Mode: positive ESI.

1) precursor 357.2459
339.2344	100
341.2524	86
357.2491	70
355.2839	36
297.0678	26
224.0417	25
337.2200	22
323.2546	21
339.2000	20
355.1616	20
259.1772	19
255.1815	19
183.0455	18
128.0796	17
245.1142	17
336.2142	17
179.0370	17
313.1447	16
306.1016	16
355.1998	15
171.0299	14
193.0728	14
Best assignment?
Neutral losses: H2O to 339.2344. Elutes at 4.1 min.

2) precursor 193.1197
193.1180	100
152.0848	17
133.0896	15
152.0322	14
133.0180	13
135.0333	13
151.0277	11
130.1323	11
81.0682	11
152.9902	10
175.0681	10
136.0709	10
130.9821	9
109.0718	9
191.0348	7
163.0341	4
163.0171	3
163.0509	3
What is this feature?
Ion formula C10H18NaO2+; adduct and structure open. Another ion of the same compound would help confirm this. Elutes at 4.1 min.

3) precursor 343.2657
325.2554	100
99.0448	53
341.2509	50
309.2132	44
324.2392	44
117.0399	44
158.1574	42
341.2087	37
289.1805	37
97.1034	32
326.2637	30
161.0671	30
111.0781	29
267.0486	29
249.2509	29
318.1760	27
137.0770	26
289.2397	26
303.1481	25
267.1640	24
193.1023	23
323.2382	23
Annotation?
Formula candidates: C23H35O2+, score 0.20. Neutral losses: H2O to 325.2554. Elutes at 4.1 min.

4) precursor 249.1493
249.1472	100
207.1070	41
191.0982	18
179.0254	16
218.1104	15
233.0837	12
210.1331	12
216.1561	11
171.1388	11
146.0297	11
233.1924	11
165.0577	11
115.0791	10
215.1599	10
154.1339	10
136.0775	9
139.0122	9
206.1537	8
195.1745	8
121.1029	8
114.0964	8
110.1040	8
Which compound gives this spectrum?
Ion formula probably C13H22NaO3+. Another ion of the same compound would help confirm this. Elutes at 4.1 min.

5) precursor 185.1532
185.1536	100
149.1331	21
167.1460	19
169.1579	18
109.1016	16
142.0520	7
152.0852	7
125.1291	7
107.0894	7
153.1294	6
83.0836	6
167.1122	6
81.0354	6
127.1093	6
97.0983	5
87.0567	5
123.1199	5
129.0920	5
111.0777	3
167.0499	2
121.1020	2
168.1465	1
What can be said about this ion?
C11H21O2+; most likely C11H20O2 as [M+H]+. No structure assigned. Elutes at 4.1 min.

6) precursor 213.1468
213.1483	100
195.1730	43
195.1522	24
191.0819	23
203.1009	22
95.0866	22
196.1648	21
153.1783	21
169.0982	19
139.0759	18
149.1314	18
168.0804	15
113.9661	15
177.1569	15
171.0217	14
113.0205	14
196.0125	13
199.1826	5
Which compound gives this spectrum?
Ion formula probably C12H21O3+. This scan alone may not settle the call. Elutes at 4.1 min.

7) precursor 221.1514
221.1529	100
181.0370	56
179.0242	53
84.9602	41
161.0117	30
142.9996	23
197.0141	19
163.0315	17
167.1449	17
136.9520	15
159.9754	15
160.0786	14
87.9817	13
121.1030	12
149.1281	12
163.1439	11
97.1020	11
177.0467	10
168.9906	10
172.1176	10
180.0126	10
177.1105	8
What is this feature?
By mass alone: 167.1449 C11H19O+, 97.1020 C7H13+. Elutes at 4.1 min.

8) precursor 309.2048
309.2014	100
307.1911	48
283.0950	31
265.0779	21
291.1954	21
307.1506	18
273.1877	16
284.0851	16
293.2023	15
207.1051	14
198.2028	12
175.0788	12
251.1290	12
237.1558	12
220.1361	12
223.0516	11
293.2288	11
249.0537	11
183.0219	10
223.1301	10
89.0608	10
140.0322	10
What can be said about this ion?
Neutral losses: H2O to 291.1954. By mass alone: 89.0608 C4H9O2+. Elutes at 4.1 min.

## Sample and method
Mass spectrometer: maXis
Run type: blank
Method: C18 reverse phase, ESI positive, maXis
Title: Shiseido skin samples
